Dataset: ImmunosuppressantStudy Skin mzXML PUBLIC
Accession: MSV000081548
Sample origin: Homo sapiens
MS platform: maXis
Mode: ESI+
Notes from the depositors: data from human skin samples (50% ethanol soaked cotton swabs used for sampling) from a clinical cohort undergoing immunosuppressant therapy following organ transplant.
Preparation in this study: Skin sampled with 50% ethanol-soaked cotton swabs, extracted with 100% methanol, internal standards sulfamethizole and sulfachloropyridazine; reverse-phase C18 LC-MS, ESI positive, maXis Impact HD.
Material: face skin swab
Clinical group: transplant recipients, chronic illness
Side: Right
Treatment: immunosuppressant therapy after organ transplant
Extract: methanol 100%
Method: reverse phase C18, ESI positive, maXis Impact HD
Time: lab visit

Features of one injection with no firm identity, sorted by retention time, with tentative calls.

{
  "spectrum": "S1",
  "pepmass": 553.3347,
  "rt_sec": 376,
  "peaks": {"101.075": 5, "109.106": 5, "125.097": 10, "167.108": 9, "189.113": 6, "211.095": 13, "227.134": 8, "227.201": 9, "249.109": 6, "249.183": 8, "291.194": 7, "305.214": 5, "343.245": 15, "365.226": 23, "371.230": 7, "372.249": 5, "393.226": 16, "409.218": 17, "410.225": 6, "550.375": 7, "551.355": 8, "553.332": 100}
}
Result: The ion is C28H50NaO9+. Another ion of the same compound would help confirm this.

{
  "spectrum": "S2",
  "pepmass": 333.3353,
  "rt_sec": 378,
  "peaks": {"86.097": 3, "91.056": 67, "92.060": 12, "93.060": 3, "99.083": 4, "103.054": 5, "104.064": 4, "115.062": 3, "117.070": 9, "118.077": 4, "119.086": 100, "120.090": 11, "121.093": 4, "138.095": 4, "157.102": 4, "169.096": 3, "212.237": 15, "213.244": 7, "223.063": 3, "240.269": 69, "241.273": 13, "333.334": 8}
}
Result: Fragments with one fitting formula: 119.086 C9H11+, 117.070 C9H9+, 103.054 C8H7+.

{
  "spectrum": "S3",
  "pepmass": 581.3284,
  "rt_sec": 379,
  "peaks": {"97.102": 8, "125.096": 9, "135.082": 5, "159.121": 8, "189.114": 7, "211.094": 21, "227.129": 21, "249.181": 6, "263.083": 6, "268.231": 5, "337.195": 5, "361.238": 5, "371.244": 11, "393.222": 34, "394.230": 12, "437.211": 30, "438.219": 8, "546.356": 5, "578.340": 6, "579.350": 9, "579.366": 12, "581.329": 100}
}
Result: Best ion formula, uncertain: C29H50NaO10+. This scan alone may not settle the call.

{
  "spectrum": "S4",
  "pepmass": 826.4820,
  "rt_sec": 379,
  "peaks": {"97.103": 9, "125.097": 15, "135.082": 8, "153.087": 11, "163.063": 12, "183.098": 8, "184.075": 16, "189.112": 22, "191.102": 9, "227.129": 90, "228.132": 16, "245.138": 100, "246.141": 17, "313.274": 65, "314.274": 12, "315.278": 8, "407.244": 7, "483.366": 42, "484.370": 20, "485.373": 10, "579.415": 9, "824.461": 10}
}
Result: No annotation.

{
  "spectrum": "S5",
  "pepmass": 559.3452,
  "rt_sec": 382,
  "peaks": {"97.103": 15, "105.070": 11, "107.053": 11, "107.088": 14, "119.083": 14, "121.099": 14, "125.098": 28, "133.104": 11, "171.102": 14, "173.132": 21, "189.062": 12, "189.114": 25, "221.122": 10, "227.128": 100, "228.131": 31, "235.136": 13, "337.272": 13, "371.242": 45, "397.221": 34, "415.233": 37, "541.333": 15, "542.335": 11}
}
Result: Best ion formula, uncertain: C29H51O10+.
Fragment ions: 415.233 C21H35O8+ loss of C8H16O2; 397.221 C21H33O7+ loss of C8H18O3; 371.242 C20H35O6+ loss of C9H16O4; 337.272 C21H37O3+; 227.128 C12H19O4+; 173.132 C13H17+; 171.102 C9H15O3+; 105.070 C8H9+

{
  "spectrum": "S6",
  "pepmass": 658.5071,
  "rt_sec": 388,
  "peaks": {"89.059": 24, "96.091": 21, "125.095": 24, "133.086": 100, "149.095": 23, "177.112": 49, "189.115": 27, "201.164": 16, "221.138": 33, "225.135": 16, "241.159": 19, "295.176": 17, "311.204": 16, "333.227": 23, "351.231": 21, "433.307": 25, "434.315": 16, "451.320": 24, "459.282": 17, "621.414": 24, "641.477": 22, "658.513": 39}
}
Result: Best ion formula, uncertain: C33H72NO11+. This scan alone may not settle the call. Confidence 0.85.
Fragment ions: 658.513 precursor; 459.282 C20H43O11+ loss of C13H29N; 351.231 C24H31O2+; 333.227 C17H33O6+; 295.176 C13H27O7+; 241.159 C17H21O+; 225.135 C9H21O6+; 221.138 C10H21O5+; 201.164 C15H21+; 189.115 C12H15NO+•; 177.112 C8H17O4+; 133.086 C6H13O3+; 125.095 C8H13O+; 89.059 C4H9O2+

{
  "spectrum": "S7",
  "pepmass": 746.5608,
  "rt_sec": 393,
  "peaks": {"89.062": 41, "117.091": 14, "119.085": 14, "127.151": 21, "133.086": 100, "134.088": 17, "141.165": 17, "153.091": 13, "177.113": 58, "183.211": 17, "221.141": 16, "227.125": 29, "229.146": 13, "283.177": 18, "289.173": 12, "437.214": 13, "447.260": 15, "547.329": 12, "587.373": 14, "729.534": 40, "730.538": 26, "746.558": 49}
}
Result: Likely formula C37H76O13 ([M+NH4]+, ion C37H80NO13+). Confidence 0.74.
Fragment ions: 746.558 precursor; 729.534 C37H77O13+ loss of NH3; 283.177 C12H27O7+; 229.146 C15H19NO+•; 221.141 C13H19NO2+•; 183.211 C13H27+; 177.113 C8H17O4+; 153.091 C9H13O2+; 133.086 C6H13O3+; 119.085 C9H11+; 117.091 C6H13O2+
Ranked candidates for C37H76O13 [M+NH4]+: CCCCCCCCCCCCCOCCOCCOCCOCCOCCOCCOCCOCCOCCOCCOCCOCCO, p=35%; not listed, p=65%

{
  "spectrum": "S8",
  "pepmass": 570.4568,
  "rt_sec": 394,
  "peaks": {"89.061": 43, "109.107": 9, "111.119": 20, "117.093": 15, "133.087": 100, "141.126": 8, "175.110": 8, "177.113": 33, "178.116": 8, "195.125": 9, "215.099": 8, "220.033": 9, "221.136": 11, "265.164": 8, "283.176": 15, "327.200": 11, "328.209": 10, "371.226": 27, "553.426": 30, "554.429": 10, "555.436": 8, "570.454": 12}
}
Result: Likely formula C29H60O9 ([M+NH4]+, ion C29H64NO9+). This scan alone may not settle the call. Confidence 0.74.
Fragment ions: 570.454 precursor; 371.226 C16H35O9+ loss of C13H29N; 327.200 C14H31O8+; 283.176 C12H27O7+; 265.164 C12H25O6+; 177.113 C8H17O4+; 133.087 C6H13O3+
Ranked candidates for C29H60O9 [M+NH4]+: CCCCCCCCCCCCCOCCOCCOCCOCCOCCOCCOCCOCCO, p=31%; CC(C)CCCCCCCCCCOCCOCCOCCOCCOCCOCCOCCOCCO, p=4%; CCCCCCCCOCCOCCOCCOCCOCCOCCOCCOCCOCCCCC, p=3%; CCCCCCCOCCOCCOCCOCCOCCOCCOCCOCCOCCCCCC, p=3%; not listed, p=59%

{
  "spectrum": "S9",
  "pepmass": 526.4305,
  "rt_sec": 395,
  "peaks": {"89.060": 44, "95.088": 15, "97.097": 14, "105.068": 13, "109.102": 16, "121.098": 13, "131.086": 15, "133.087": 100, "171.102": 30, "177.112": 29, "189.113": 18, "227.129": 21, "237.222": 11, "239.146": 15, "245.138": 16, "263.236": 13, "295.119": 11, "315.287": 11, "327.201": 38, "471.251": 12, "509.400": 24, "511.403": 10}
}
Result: Best ion formula, uncertain: C27H60NO8+. This scan alone may not settle the call. Confidence 0.74.
Fragment ions: 327.201 C14H31O8+ loss of C13H29N; 263.236 C18H31O+; 245.138 C12H21O5+; 237.222 C16H29O+; 227.129 C12H19O4+; 189.113 C9H17O4+; 171.102 C9H15O3+; 131.086 C10H11+; 109.102 C8H13+

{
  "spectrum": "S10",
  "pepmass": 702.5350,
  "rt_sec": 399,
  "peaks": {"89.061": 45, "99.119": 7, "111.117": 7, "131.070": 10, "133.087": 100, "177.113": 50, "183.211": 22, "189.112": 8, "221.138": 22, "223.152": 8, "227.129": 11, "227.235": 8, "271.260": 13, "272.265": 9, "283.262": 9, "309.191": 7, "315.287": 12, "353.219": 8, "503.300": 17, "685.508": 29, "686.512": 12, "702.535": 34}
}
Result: [M+NH4]+ of C35H72O12; a weak lead is CCCCCCCCCCCCCOCCOCCOCCOCCOCCOCCOCCOCCOCCOCCOCCO or something close to it. Class: Organooxygen compounds. Confidence 0.51.
Fragment ions: 702.535 precursor; 685.508 C35H73O12+ loss of NH3; 353.219 C16H33O8+; 309.191 C14H29O7+; 283.262 C18H35O2+; 227.129 C12H19O4+; 221.138 C10H21O5+; 189.112 C9H17O4+; 183.211 C13H27+; 177.113 C8H17O4+; 133.087 C6H13O3+; 131.070 C6H11O3+; 111.117 C8H15+
Ranked candidates for C35H72O12 [M+NH4]+: CCCCCCCCCCCCCOCCOCCOCCOCCOCCOCCOCCOCCOCCOCCOCCO, p=41%; CC(C)CCCCCCCCCCOCCOCCOCCOCCOCCOCCOCCOCCOCCOCCOCCO, p=7%; not listed, p=52%

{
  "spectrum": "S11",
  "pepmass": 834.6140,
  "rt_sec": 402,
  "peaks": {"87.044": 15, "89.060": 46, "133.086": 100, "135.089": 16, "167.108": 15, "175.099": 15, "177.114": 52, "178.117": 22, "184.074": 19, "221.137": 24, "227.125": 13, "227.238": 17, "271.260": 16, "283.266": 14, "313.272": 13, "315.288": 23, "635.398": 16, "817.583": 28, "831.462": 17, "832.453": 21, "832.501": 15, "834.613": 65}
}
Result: The ion is C41H88NO15+. This scan alone may not settle the call.

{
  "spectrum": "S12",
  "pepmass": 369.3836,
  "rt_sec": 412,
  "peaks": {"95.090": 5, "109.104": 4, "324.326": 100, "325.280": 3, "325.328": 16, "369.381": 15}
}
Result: Likely Stearamidopropyl dimethylamine, CCCCCCCCCCCCCCCCCC(=O)NCCCN(C)C or a close isomer (C23H48N2O, [M+H]+). Class: Fatty Acyls. This scan alone may not settle the call. Confidence 0.76.
Fragment ions: 369.381 precursor; 324.326 C21H42NO+ loss of C2H7N
Ranked candidates for C23H48N2O [M+H]+: Stearamidopropyl dimethylamine, CCCCCCCCCCCCCCCCCC(=O)NCCCN(C)C, p=76%; not listed, p=24%

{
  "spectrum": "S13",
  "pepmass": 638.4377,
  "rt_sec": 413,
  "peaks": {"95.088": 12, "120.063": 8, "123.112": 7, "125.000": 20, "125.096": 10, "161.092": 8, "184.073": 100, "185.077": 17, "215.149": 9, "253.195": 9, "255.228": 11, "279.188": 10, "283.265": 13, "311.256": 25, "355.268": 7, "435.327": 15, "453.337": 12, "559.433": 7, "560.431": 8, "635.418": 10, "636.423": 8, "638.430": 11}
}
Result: Tentatively the lipid PS O-26:0 (C32H64NO9P, [M+H]+). Confidence 0.56.
Fragment ions: 453.337 C23H50O6P+ loss of C9H15NO3; 253.195 C19H25+; 184.073 C5H15NO4P+; 125.096 C8H13O+; 125.000 C2H6O4P+

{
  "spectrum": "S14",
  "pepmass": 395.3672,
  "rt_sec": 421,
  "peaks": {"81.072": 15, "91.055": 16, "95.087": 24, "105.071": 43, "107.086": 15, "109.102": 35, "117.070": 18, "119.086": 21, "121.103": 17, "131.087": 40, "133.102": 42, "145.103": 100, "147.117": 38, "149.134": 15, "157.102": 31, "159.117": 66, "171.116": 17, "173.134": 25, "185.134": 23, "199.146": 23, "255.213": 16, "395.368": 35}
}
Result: Best ion formula, uncertain: C29H47+. Class: Steroids and steroid derivatives. Confidence 0.88.
Fragment ions: 395.368 precursor; 171.116 C13H15+; 159.117 C12H15+; 157.102 C12H13+; 147.117 C11H15+; 133.102 C10H13+; 119.086 C9H11+; 117.070 C9H9+; 109.102 C8H13+; 107.086 C8H11+; 105.071 C8H9+; 91.055 C7H7+
Ranked candidates: Ikshusterol, CCC(CCC(C)C1CCC2C3C(O)C=C4CC(O)CCC4(C)C3CCC12C)C(C)C as [M+H-2H2O]+, p=19%; Stigmast-4-ene-3,6-diol, CCC(CCC(C)C1CCC2C3CC(O)C4=CC(O)CCC4(C)C3CCC12C)C(C)C as [M+H-2H2O]+, p=4%; CCC(CCC(C)C1CCC2C3C=CC4=CC=CCC4(C)C3CCC12C)C(C)C as [M+H]+, p=4%; not listed, p=73%

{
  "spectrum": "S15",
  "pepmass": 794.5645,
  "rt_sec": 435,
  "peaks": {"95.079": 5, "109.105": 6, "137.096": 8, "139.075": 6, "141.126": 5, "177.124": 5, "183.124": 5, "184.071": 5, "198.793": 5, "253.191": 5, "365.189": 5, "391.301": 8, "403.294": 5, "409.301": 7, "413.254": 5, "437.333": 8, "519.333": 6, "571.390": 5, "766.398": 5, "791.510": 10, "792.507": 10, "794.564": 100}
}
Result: Best ion formula, uncertain: C45H81NO8P+. This scan alone may not settle the call.

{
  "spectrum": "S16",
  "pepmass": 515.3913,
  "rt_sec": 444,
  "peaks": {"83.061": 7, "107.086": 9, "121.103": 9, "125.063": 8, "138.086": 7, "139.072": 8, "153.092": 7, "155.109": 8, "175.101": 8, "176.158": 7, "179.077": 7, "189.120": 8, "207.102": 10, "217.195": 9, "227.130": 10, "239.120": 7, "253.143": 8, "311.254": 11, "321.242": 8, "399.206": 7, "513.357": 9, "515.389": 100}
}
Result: Best ion formula, uncertain: C27H56NaO7+. Another ion of the same compound would help confirm this.

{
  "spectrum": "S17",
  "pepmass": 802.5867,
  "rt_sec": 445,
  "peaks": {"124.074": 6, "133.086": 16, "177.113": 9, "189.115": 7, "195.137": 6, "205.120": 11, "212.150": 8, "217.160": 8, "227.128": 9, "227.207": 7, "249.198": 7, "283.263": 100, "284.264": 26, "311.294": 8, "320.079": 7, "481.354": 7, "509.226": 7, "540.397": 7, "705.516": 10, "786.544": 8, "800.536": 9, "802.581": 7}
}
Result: [M+NH4]+ of C40H80O14; a weak lead is CCCCCCCCCCCCCCCC(=O)OCCOCCOCCOCCOCCOCCOCCOCCOCCOCCOCCOCCO or something close to it. This scan alone may not settle the call. Confidence 0.62.
Fragment ions: 802.581 precursor; 705.516 C38H73O11+ loss of C2H11NO3; 311.294 C20H39O2+; 283.263 C18H35O2+; 227.128 C12H19O4+; 217.160 C15H21O+; 195.137 C12H19O2+; 177.113 C8H17O4+; 133.086 C6H13O3+
Ranked candidates for C40H80O14 [M+NH4]+: CCCCCCCCCCCCCCCC(=O)OCCOCCOCCOCCOCCOCCOCCOCCOCCOCCOCCOCCO, p=62%; not listed, p=38%

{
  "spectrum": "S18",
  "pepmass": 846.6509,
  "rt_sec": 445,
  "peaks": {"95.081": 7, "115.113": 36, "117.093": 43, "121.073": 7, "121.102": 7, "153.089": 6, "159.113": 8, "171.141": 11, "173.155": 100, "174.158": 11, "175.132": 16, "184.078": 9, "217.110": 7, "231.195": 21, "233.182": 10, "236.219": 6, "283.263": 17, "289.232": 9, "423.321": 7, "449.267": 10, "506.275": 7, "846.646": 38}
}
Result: Best ion formula, uncertain: C43H92NO14+. This scan alone may not settle the call.

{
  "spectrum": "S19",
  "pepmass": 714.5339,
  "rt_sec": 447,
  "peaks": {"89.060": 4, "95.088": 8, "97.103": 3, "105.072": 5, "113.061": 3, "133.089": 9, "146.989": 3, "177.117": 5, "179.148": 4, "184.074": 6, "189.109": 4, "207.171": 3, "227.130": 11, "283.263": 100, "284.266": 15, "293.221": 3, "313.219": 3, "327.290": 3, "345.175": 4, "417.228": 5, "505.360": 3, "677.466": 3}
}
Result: [M+NH4]+ of C36H72O12; a weak lead is CCCCCCCCCCCCCCCC(=O)OCCOCCOCCOCCOCCOCCOCCOCCOCCOCCO or something close to it. This scan alone may not settle the call. Confidence 0.66.
Fragment ions: 283.263 C18H35O2+; 227.130 C15H17NO+•
Ranked candidates for C36H72O12 [M+NH4]+: CCCCCCCCCCCCCCCC(=O)OCCOCCOCCOCCOCCOCCOCCOCCOCCOCCO, p=66%; not listed, p=34%

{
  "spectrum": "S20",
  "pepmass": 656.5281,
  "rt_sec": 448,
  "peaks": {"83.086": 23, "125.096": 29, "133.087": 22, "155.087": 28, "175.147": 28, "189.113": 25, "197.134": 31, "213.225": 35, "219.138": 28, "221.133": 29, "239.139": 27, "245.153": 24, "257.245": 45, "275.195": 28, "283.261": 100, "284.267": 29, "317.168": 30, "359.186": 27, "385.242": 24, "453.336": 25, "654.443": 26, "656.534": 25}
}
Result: Fragments with one fitting formula: 133.087 C6H13O3+, 83.086 C6H11+. Often a marker: 133.087 (polyethylene glycol unit); isomers are possible.

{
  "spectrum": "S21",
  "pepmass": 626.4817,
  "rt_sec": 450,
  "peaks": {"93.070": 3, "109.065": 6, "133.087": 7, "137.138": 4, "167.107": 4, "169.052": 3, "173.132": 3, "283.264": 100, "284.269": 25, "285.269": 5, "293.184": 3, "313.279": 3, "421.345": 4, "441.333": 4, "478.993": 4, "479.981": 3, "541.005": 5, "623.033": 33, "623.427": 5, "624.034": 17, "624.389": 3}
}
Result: [M+NH4]+ of C32H64O10; a weak lead is CCCCCCCCCCCCCCCC(=O)OCCOCCOCCOCCOCCOCCOCCOCCO or something close to it. This scan alone may not settle the call. Confidence 0.64.
Fragment ions: 283.264 C18H35O2+; 109.065 C7H9O+
Ranked candidates for C32H64O10 [M+NH4]+: CCCCCCCCCCCCCCCC(=O)OCCOCCOCCOCCOCCOCCOCCOCCO, p=64%; not listed, p=36%

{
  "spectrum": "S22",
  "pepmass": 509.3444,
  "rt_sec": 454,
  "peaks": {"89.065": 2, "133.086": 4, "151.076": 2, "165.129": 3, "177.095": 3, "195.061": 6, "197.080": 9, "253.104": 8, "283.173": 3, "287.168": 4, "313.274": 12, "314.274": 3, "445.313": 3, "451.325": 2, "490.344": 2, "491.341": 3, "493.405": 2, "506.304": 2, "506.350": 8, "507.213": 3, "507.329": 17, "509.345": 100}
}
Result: Best ion formula, uncertain: C29H49O7+. This scan alone may not settle the call.
